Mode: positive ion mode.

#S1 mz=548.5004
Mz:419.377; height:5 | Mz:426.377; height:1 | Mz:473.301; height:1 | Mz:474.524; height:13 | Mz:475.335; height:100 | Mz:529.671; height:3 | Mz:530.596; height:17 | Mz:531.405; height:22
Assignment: The ion is C35H66NO3+. This scan alone may not settle the call. Much of the strong signal is not assigned to this ion. tR 23.3 min.

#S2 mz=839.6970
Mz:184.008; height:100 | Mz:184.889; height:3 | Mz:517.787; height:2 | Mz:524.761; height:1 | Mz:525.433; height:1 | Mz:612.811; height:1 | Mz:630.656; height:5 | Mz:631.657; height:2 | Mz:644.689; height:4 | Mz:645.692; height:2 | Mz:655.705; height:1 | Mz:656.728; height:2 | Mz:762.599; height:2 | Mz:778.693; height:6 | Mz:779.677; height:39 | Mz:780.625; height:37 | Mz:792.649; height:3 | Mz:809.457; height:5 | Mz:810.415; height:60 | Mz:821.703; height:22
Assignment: Tentative composition C49H96N2O6P+. This scan alone may not settle the call. tR 23.3 min.

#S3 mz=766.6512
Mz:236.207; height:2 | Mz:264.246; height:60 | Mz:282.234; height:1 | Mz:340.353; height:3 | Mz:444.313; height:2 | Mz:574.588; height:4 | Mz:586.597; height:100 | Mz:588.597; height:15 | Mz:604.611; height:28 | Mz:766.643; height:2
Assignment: Tentative composition C46H88NO7+. tR 23.3 min.

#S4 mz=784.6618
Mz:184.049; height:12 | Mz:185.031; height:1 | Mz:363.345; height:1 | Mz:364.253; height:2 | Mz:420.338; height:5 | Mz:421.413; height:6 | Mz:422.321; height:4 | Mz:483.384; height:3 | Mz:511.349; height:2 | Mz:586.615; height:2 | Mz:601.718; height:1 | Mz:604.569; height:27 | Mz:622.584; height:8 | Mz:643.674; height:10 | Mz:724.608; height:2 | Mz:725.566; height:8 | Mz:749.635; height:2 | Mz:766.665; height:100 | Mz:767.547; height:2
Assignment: Tentative composition C46H90NO8+. This scan alone may not settle the call. Much of the strong signal is not assigned to this ion. tR 23.3 min.

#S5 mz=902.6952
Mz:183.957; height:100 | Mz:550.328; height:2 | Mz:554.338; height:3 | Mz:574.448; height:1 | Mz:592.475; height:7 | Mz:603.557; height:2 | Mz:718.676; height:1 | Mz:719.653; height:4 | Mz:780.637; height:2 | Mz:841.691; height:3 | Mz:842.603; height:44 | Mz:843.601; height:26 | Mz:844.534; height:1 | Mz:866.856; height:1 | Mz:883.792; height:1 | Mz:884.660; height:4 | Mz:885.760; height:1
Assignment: Tentative composition C54H97NO7P+. This scan alone may not settle the call. tR 23.5 min.

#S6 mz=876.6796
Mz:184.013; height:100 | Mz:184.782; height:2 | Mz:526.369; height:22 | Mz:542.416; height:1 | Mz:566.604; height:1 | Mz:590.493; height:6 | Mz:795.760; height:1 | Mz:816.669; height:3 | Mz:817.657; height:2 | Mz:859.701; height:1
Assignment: Tentative composition C52H95NO7P+. This scan alone may not settle the call. Estimated probability 0.73. tR 23.5 min.

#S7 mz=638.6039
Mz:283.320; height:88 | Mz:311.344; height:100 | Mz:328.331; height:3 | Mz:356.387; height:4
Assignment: Tentative composition C40H80NO4+. This scan alone may not settle the call. Much of the strong signal is not assigned to this ion. tR 23.6 min.

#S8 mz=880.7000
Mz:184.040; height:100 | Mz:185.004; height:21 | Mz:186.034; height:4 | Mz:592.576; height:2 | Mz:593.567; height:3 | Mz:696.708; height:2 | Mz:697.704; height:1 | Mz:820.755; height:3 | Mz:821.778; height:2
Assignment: Tentative composition C52H97NO7P+. What was isolated is the M+2 isotope of that ion. tR 23.7 min.

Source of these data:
Acquired on: LTQ Velos ETD
Preparation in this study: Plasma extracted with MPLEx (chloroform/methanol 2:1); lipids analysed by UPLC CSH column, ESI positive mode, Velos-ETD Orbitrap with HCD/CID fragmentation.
Method: LC-MS/MS lipidomics, positive mode
Run type: pooled QC
Study: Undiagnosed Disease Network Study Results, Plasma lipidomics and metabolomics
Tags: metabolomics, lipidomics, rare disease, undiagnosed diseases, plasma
